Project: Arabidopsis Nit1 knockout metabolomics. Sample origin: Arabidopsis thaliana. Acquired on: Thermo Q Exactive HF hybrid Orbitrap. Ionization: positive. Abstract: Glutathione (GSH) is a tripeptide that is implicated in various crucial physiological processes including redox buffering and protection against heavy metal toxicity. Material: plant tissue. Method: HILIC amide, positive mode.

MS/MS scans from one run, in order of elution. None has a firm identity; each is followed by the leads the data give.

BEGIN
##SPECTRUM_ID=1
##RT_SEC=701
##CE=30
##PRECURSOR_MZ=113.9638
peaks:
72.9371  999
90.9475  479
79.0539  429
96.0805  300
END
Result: Reads as iron adduct ion (FeC2H4NO+). This scan alone may not settle the call. Confidence 0.95. The spectrum may be mixed.

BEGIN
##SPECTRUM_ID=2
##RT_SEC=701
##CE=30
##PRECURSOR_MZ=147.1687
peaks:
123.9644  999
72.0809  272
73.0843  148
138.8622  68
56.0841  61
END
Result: Ion formula C7H20N3+; adduct and structure open. The selected precursor is its M+1 isotope peak. The spectrum may be mixed.

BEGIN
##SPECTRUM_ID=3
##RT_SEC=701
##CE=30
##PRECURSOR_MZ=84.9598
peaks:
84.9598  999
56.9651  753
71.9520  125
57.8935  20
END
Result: Likely inorganic or metal-containing ion. This scan alone may not settle the call. Confidence 0.78.

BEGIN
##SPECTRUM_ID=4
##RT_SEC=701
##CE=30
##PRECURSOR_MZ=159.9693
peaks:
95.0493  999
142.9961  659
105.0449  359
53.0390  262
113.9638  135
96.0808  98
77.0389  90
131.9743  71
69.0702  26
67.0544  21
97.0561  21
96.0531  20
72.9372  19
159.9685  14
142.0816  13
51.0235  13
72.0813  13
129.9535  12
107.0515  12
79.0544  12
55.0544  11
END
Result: Precursor loses CH2O2 to 113.9638. No confident formula. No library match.

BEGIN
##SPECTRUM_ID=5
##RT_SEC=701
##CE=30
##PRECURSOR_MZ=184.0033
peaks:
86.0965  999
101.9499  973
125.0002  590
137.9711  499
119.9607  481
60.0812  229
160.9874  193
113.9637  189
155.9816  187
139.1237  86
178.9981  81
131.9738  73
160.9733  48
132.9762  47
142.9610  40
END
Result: No confident formula. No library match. The spectrum may be mixed.

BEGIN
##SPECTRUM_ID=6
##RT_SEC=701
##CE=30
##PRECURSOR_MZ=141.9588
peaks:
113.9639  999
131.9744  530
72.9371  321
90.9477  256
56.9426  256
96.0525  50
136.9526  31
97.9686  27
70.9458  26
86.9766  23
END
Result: Likely inorganic or metal-containing ion. Confidence 0.80.

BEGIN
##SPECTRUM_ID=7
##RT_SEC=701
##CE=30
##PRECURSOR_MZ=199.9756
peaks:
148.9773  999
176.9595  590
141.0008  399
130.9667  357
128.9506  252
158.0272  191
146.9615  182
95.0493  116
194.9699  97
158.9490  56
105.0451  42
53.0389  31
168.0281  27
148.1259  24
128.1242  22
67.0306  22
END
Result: Likely inorganic or metal-containing ion. Confidence 0.80.

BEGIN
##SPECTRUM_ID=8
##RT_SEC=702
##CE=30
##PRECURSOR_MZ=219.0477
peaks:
219.0475  999 "precursor"
141.0006  990 "C6H5O2S+ from *S(=O)(=O)c1ccccc1"
95.0492  569 "C6H7O+ (loss of C6H4OS)"
105.0450  234
53.0391  164 "C4H5+ (loss of C8H6O2S)"
77.0387  33
165.0082  30
90.9473  18
97.9182  17
END
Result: [M+H]+ of C12H10O2S, probably Diphenylsulfone, O=S(=O)(c1ccccc1)c1ccccc1. Likely class: Benzene and substituted derivatives. Confidence 0.90.
Candidates for C12H10O2S [M+H]+, with the chance of each: Diphenylsulfone, O=S(=O)(c1ccccc1)c1ccccc1 0.90; not listed 0.10
